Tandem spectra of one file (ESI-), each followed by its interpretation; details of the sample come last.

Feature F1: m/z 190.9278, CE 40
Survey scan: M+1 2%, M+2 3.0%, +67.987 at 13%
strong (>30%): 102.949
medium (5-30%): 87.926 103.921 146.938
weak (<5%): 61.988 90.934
Reads as inorganic or metal-containing ion. Confidence 0.80. Retention 428 s.

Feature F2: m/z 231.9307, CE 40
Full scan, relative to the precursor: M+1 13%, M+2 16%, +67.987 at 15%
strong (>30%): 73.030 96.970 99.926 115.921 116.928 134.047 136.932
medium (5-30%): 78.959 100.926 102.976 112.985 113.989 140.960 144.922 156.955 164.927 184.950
Reads as inorganic or metal-containing ion. Confidence 0.80. Retention 428 s.

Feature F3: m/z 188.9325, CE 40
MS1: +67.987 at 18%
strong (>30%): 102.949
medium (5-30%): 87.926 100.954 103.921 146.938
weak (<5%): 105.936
Reads as inorganic or metal-containing ion. Confidence 0.80. Retention 428 s.

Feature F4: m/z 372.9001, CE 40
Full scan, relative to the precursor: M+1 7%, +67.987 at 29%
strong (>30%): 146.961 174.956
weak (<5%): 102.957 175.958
Reads as inorganic or metal-containing ion. Confidence 0.80. Retention 428 s.

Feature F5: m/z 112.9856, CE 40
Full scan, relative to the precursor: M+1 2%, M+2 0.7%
strong (>30%): 68.996 [CF3- (loss of CO2)]
medium (5-30%): 84.991 [CF3O- (loss of CO)] 112.986 [C2F3O2- (precursor)]
[M-H]- of C2HF3O2, probably Trifluoroacetic acid, O=C(O)C(F)(F)F. This scan alone may not settle the call. Confidence 0.75. Retention 429 s.
Ranked candidates for C2HF3O2 [M-H]-: Trifluoroacetic acid, O=C(O)C(F)(F)F, p=75% | not listed, p=25%

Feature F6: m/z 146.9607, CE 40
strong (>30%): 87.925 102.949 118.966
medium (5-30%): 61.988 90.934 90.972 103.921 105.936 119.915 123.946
Reads as inorganic or metal-containing ion. Confidence 0.80. The spectrum may be mixed. Retention 429 s.

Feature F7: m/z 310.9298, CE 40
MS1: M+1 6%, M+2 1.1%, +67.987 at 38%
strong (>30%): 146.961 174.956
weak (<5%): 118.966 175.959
Reads as inorganic or metal-containing ion. Confidence 0.80. Retention 429 s.

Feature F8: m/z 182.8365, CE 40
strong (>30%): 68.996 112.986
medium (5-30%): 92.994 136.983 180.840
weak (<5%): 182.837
Reads as inorganic or metal-containing ion. Confidence 0.80. The spectrum may be mixed. Retention 429 s.

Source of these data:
Sample origin: Caenorhabditis elegans
This injection: treatment: heat shock; fraction: 4-4.5 min; method: negative mode; fractionation: fraction 4-4.5 min
Project: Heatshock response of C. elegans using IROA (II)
